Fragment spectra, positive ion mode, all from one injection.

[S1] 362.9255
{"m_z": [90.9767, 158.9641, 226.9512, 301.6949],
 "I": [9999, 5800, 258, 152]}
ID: Likely salt cluster ion: C5H5O10Na6+. Estimated probability 0.94. Retention 21.8 min.

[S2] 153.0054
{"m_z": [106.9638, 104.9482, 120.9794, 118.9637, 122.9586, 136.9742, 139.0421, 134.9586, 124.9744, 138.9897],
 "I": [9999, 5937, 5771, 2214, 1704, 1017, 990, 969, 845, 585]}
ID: Reads as inorganic or metal-containing ion. Estimated probability 0.80. Retention 21.8 min.

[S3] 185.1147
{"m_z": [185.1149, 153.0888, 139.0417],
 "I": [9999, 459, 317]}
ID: Tentative composition C8H18NaO3+. Estimated probability 0.67. Retention 21.8 min.
Peak formulas, by exact mass: 185.1149 precursor; 153.0888 C7H14NaO2+

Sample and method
Instrument: Q Exactive HF
Method: LC-HRMS Q Exactive HF, positive mode
Setting: river, Luxembourg monitoring
Extract: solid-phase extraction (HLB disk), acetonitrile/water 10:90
Material: river surface water
Data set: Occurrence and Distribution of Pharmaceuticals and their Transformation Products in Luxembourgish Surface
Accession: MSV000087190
